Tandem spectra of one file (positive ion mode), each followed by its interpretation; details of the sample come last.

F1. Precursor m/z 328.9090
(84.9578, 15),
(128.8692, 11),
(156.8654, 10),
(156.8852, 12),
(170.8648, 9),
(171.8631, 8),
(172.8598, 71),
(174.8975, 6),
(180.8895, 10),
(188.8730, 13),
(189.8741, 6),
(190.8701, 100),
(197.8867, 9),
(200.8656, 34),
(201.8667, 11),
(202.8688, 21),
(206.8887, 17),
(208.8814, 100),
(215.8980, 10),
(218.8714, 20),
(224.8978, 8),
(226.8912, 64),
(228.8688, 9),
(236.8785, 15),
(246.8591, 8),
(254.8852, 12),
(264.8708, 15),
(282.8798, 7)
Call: Reads as inorganic or metal-containing ion. Confidence 0.80. Elutes at 13.5 min.

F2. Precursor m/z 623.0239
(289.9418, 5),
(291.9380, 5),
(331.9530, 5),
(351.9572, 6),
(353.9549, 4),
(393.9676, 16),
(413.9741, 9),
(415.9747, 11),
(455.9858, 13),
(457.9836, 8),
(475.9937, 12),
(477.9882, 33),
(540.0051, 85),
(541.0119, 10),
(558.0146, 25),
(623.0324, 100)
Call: Reads as inorganic or metal-containing ion. Confidence 0.80. Elutes at 13.9 min.

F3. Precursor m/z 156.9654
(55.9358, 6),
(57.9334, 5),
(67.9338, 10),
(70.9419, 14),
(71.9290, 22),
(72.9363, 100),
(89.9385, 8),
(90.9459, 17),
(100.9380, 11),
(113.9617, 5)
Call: Reads as inorganic or metal-containing ion. Confidence 0.80. Elutes at 13.5 min.

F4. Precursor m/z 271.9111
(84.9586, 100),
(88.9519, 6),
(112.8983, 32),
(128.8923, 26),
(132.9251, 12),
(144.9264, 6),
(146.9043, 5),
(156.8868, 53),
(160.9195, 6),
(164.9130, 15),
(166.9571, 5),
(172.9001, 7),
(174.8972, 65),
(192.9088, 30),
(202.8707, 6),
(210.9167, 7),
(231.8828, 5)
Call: Reads as inorganic or metal-containing ion. Confidence 0.80. Elutes at 13.4 min.

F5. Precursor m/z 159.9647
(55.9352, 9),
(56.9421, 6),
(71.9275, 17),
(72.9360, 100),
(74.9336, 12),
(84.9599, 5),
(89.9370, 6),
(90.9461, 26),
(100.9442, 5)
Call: Reads as inorganic or metal-containing ion. Confidence 0.80. Elutes at 13.5 min.

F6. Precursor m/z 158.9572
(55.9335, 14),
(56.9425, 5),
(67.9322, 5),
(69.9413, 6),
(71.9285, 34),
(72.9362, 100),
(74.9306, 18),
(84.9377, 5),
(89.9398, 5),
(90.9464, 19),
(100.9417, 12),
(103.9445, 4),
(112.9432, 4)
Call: Reads as inorganic or metal-containing ion. Confidence 0.80. Elutes at 13.7 min.

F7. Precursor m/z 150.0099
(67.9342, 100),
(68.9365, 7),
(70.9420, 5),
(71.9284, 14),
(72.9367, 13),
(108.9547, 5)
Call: Reads as inorganic or metal-containing ion. Confidence 0.80. Elutes at 13.5 min.

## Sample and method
Species: Homo sapiens
Mass spectrometer: maXis
Sample: material: feces; clinical group: ulcerative colitis
Dataset: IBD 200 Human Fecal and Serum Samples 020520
Keywords: human, fecal, IBD
